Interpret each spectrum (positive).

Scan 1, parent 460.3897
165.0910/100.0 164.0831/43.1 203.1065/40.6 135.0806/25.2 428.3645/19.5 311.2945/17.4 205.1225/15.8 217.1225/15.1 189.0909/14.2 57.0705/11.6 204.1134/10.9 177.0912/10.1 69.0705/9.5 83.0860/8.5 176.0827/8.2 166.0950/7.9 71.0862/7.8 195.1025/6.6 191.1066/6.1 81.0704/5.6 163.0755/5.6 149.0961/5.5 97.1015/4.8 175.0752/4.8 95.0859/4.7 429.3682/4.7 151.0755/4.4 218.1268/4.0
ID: Low-mass fragments fit 149.0961 C10H13O+, 135.0806 C9H11O+, 83.0860 C6H11+, 81.0704 C6H9+. It comes off at 9.8 min.

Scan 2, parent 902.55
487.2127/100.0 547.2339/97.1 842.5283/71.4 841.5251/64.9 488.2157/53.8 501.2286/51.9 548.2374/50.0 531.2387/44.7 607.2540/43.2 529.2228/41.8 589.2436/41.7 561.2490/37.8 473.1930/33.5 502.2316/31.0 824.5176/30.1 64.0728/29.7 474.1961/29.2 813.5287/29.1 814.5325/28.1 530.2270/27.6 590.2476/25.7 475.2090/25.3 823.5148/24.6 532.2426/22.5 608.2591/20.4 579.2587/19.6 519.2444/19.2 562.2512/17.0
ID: Ion formula probably C55H73N4O7+. The selected precursor is its M+1 isotope peak. It comes off at 9.8 min.

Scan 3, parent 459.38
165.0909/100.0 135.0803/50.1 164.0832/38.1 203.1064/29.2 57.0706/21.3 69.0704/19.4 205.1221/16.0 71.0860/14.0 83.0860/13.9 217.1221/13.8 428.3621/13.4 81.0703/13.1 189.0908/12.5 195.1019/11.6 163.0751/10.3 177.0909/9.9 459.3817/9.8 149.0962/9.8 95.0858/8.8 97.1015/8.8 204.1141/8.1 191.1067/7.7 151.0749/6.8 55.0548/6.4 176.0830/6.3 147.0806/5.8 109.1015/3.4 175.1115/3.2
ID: Low-mass fragments fit 149.0962 C10H13O+, 135.0803 C9H11O+, 97.1015 C7H13+, 95.0858 C7H11+, 83.0860 C6H11+, 81.0703 C6H9+, 71.0860 C5H11+, 69.0704 C5H9+. It comes off at 9.8 min.

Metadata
Sample origin: Euphorbiaceae
MS platform: Q-Exactive Plus
Preparation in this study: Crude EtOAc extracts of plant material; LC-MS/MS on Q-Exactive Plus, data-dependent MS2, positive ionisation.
Material: plant crude extract
Extract: ethyl acetate
Method: Q-Exactive Plus, ddMS2, positive mode
Setting: New Caledonia
Data set: New Caledonian Euphorbiaceae part2
Accession: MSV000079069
